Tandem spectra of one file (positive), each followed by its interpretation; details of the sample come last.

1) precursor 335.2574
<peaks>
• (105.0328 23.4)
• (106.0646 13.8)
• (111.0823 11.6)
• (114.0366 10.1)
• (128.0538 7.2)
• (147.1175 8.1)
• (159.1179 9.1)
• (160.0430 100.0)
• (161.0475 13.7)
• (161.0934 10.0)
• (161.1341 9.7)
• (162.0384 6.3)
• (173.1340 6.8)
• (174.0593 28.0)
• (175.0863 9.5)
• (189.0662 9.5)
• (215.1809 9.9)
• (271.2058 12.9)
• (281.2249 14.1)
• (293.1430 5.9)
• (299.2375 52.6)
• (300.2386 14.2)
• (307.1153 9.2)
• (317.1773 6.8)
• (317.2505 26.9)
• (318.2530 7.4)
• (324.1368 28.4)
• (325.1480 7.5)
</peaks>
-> Ion C21H35O3+, likely [M+H]+ of C21H34O3; structure open. Some main peaks are unassigned, so the spectrum may be mixed. Retention time: 279 s.

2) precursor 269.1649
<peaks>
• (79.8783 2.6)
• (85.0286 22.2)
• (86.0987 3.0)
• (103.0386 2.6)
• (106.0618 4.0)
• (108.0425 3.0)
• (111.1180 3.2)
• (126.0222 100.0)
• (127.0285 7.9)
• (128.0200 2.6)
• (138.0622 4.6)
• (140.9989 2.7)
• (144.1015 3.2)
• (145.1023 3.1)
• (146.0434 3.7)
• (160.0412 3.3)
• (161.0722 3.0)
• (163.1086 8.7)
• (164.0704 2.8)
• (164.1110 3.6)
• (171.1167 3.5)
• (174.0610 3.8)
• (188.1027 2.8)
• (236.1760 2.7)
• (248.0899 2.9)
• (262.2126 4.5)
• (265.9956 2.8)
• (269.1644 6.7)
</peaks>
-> Formula candidates: C17H21N2O+ (40% of fragment height). Top candidate: [M+H]+ of C17H20N2O. Retention time: 282 s.

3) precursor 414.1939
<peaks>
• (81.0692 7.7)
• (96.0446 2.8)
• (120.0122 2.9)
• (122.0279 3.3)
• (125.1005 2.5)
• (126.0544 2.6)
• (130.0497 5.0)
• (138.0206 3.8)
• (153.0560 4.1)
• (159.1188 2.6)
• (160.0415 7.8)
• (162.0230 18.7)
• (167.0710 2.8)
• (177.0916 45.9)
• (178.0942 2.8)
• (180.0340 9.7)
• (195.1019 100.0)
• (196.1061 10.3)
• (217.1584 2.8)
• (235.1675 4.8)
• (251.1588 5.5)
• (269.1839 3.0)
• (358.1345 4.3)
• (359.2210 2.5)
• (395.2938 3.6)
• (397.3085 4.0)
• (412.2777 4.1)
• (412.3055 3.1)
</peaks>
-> Ion formula probably C20H32NO6S+. This spectrum alone may not be enough to confirm it. Retention time: 280 s.
Peak formulas, by exact mass: 358.1345 C16H24NO6S+ (C4H8 lost); 195.1019 C11H15O3+; 177.0916 C11H13O2+; 162.0230 C5H8NO3S+; 130.0497 C5H8NO3+; 81.0692 C6H9+
Ranked candidates for C20H31NO6S [M+H]+: Cc1c(O)cc2c(c1C)OC(C)(CCCC(C)C(=O)NCCS(=O)(=O)O)CC2 (in silico): 0.10; other: 0.90

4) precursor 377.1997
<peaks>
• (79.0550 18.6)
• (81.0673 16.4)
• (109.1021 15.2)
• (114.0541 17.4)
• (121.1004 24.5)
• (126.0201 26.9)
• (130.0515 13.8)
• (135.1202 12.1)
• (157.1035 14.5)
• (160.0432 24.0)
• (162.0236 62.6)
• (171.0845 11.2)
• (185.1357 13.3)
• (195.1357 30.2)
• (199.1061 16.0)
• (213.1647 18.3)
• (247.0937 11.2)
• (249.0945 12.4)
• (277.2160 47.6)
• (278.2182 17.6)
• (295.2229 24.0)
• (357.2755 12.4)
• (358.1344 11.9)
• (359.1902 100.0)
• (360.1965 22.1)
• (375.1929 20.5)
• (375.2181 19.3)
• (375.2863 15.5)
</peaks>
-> [M+H]+ of C21H29ClN2O2; best candidate, uncertain: CNCC(O)c1ccc(Cl)c(C(=O)NCC23CC4CC(CC(C4)C2)C3)c1. This scan alone may not settle the call. Retention time: 292 s.
Peak formulas, by exact mass: 360.1965 C21H29ClN2O+•; 359.1902 C21H28ClN2O+ (H2O lost); 277.2160 C18H29O2+ (C3HClN2 lost); 213.1647 C16H21+ (C5H9ClN2O2 lost); 162.0236 C10H7Cl+•; 121.1004 C9H13+; 114.0541 C5H8NO2+; 109.1021 C8H13+; 79.0550 C6H7+
Ranked candidates for C21H29ClN2O2 [M+H]+: CNCC(O)c1ccc(Cl)c(C(=O)NCC23CC4CC(CC(C4)C2)C3)c1: 0.63; other: 0.37

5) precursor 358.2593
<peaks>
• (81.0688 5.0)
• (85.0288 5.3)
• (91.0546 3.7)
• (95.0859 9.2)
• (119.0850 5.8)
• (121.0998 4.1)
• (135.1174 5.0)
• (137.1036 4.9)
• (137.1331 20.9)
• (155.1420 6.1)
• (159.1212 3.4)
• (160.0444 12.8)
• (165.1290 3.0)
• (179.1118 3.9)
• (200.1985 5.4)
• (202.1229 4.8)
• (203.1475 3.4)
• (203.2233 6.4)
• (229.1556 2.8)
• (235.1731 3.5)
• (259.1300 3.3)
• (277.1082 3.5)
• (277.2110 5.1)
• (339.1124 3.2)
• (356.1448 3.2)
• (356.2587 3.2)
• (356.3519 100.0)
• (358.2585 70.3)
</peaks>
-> By mass alone: 137.1331 C10H17+, 119.0850 C9H11+, 95.0859 C7H11+, 85.0288 C4H5O2+. Retention time: 291 s.

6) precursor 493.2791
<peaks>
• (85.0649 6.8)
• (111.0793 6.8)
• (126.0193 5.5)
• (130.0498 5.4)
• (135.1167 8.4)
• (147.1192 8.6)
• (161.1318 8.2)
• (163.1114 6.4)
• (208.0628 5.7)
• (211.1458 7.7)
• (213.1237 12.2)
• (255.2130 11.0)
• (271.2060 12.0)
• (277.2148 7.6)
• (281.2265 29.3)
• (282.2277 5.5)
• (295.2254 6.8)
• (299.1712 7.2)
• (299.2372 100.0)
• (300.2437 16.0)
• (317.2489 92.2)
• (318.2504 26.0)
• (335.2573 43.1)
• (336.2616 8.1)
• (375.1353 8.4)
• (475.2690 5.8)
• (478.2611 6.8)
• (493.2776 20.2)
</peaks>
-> Ion formula probably C27H41O8+. Retention time: 279 s.
Peak formulas, by exact mass: 475.2690 C27H39O7+ (H2O lost); 335.2573 C21H35O3+ (C6H6O5 lost); 317.2489 C21H33O2+ (C6H8O6 lost); 300.2437 C21H32O+•; 299.2372 C21H31O+ (C6H10O7 lost); 299.1712 C12H27O8+ (C15H14 lost); 295.2254 C18H31O3+ (C9H10O5 lost); 281.2265 C21H29+; 277.2148 C18H29O2+; 271.2060 C19H27O+; 163.1114 C11H15O+; 161.1318 C12H17+; 135.1167 C10H15+; 85.0649 C5H9O+

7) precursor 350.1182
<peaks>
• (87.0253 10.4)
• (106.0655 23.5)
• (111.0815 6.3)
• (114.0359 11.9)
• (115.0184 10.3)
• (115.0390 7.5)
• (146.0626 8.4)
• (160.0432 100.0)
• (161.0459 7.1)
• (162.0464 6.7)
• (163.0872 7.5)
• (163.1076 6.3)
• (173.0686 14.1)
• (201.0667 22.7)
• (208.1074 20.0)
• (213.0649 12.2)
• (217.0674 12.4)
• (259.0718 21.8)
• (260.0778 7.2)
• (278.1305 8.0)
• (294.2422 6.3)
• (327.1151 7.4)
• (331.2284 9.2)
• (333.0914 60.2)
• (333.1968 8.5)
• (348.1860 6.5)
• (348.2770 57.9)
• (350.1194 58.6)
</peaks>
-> [M+H]+ of C16H19N3O4S; a weak lead is Ampicillin, CC1(C)SC2C(NC(=O)C(N)c3ccccc3)C(=O)N2C1C(=O)O or something close to it. Retention time: 277 s.
Peak formulas, by exact mass: 350.1194 C16H20N3O4S+ (precursor); 333.0914 C16H17N2O4S+ (NH3 lost); 278.1305 C14H20N3OS+ (C2O3 lost); 259.0718 C13H11N2O4+ (C3H9NS lost); 217.0674 C13H13OS+ (C3H7N3O3 lost); 213.0649 C12H9N2O2+ (C4H11NO2S lost); 208.1074 C10H14N3O2+ (C6H6O2S lost); 201.0667 C11H9N2O2+ (C5H11NO2S lost); 163.1076 C6H15N2O3+ (C10H5NOS lost); 163.0872 C9H11N2O+ (C7H9NO3S lost); 160.0432 C6H10NO2S+ (C10H10N2O2 lost); 146.0626 C6H12NOS+; 115.0390 C5H7O3+; 111.0815 C7H11O+; 106.0655 C7H8N+; 87.0253 C4H7S+
Ranked candidates for C16H19N3O4S [M+H]+: Ampicillin, CC1(C)SC2C(NC(=O)C(N)c3ccccc3)C(=O)N2C1C(=O)O: 0.42; CC1(C)SC(=O)C(NC(=O)C(N)c2ccccc2)=CNC1C(=O)O: 0.06; CC1(C)SC2C(C(=O)O)N=C(C(N)c3ccccc3)N2C1C(=O)O: 0.04; CC1(C)SC2(N)C(C(=O)C(N)c3ccccc3)C(=O)N2C1C(=O)O: 0.03; other: 0.45

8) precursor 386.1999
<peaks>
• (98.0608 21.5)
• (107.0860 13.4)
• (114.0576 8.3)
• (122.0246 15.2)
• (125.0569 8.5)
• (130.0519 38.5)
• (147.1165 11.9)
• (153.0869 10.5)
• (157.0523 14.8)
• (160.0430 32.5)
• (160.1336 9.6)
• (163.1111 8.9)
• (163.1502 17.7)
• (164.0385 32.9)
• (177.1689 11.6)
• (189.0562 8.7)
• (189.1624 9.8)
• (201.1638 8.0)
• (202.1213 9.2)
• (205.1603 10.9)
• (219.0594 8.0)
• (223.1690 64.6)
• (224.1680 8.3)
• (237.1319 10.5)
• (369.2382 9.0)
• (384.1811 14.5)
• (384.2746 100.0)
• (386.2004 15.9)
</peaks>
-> Ion formula probably C19H32NO5S+. Retention time: 282 s.
Peak formulas, by exact mass: 386.2004 C19H32NO5S+ (precursor); 237.1319 C14H21OS+ (C5H11NO4 lost); 223.1690 C14H23O2+ (C5H9NO3S lost); 205.1603 C14H21O+ (C5H11NO4S lost); 201.1638 C15H21+ (C4H11NO5S lost); 164.0385 C5H10NO3S+; 163.1111 C11H15O+; 160.1336 C8H18NO2+; 160.0430 C6H10NO2S+; 157.0523 C10H7NO+•; 147.1165 C11H15+; 122.0246 C6H4NO2+; 107.0860 C8H11+; 98.0608 C5H8NO+

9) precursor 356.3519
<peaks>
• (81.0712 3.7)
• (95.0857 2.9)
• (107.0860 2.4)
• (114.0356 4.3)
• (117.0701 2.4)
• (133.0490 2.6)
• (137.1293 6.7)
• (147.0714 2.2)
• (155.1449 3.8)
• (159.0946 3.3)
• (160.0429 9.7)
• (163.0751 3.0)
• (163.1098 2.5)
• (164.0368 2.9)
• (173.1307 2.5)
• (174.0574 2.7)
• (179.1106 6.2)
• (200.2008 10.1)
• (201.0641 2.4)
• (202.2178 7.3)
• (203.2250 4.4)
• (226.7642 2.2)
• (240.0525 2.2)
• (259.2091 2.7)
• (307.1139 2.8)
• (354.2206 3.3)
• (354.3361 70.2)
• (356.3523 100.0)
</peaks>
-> Ion formula probably C22H46NO2+. Retention time: 289 s.

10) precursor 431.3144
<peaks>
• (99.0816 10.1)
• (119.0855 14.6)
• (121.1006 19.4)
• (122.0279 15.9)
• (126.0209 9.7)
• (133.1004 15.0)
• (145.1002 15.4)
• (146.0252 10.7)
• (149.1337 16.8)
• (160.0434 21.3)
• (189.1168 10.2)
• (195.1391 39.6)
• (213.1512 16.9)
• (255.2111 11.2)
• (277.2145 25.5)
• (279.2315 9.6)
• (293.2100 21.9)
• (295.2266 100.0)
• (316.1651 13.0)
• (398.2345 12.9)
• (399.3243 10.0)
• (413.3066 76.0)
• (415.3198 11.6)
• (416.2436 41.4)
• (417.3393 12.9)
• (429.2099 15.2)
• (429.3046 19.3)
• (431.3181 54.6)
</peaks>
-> Ion formula probably C27H43O4+. Retention time: 291 s.
Peak formulas, by exact mass: 431.3181 C27H43O4+ (precursor); 413.3066 C27H41O3+ (H2O lost); 295.2266 C18H31O3+ (C9H12O lost); 293.2100 C18H29O3+ (C9H14O lost); 279.2315 C18H31O2+ (C9H12O2 lost); 277.2145 C18H29O2+ (C9H14O2 lost); 255.2111 C19H27+ (C8H16O4 lost); 195.1391 C12H19O2+; 149.1337 C11H17+; 133.1004 C10H13+; 121.1006 C9H13+; 119.0855 C9H11+; 99.0816 C6H11O+

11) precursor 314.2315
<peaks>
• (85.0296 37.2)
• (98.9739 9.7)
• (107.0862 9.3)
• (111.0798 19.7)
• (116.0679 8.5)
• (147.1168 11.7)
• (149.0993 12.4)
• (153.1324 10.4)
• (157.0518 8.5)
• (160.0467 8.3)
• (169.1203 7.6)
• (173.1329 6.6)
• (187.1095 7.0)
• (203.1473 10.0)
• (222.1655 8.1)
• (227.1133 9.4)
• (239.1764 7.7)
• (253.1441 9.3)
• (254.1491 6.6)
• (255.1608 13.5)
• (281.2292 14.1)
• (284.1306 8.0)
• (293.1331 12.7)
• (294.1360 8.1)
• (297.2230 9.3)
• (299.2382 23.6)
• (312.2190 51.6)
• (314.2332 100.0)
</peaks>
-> Ion formula probably C17H32NO4+. This scan alone may not settle the call. Retention time: 279 s.

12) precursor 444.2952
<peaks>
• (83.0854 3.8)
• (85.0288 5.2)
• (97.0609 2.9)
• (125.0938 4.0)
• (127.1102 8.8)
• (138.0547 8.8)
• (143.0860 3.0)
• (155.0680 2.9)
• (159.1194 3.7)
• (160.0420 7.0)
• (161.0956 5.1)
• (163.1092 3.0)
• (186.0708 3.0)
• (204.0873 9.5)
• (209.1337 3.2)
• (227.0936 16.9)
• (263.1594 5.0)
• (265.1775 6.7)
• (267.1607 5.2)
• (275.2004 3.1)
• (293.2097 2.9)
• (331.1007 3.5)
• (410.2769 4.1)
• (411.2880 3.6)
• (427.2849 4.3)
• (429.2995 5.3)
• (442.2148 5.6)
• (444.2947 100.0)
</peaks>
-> By mass alone: 143.0860 C11H11+, 85.0288 C4H5O2+, 83.0854 C6H11+. Retention time: 290 s.

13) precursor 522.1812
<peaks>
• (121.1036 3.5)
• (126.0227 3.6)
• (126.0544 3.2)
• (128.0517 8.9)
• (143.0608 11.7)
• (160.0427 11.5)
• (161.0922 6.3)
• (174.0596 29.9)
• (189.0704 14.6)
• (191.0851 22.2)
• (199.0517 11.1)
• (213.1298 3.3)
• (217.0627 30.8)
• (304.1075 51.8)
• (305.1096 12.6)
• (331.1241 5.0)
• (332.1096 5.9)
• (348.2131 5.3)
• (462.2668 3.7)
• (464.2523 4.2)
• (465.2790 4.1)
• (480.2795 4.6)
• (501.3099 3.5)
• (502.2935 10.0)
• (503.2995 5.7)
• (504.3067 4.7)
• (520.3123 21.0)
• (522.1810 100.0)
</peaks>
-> Ion formula probably C26H28N5O5S+. This scan alone may not settle the call. Retention time: 286 s.
Peak formulas, by exact mass: 522.1810 C26H28N5O5S+ (precursor); 199.0517 C11H7N2O2+; 174.0596 C7H12NO2S+; 161.0922 C6H13N2O3+; 160.0427 C6H10NO2S+; 143.0608 C9H7N2+; 126.0544 C6H8NO2+; 126.0227 C2H8NO3S+
Ranked candidates for C26H27N5O5S [M+H]+: Cc1cc(NS(=O)(=O)c2ccc(NC(=O)C(CC(C)C)N3C(=O)c4ccccc4C3=O)cc2)nc(C)n1: 0.24; other: 0.76

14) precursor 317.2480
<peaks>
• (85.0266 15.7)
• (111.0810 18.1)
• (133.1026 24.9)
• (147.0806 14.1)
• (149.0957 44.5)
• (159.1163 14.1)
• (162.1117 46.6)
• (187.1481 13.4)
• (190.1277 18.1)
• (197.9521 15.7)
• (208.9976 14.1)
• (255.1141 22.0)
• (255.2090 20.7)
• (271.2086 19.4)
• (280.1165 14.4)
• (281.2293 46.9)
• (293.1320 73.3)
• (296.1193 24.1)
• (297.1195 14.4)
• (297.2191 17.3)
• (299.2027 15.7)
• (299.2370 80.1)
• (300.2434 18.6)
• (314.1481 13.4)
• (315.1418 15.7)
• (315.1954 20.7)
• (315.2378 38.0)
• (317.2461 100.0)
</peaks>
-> Ion formula C21H33O2+; adduct and structure open. Some main peaks are unassigned, so the spectrum may be mixed. Retention time: 280 s.

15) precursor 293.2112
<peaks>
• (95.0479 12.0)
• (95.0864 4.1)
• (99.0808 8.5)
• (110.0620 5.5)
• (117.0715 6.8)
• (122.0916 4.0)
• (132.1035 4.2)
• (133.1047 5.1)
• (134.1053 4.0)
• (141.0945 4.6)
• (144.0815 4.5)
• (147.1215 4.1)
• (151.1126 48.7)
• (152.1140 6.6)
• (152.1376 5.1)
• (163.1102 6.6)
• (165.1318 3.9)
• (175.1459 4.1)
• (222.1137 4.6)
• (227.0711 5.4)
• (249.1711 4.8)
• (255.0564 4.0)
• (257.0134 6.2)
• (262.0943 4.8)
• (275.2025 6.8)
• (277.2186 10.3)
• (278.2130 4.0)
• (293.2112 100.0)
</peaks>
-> Ion formula C18H29O3+; adduct and structure open. Retention time: 293 s.

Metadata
Organism: Mus musculus
Instrument: maXis
Preparation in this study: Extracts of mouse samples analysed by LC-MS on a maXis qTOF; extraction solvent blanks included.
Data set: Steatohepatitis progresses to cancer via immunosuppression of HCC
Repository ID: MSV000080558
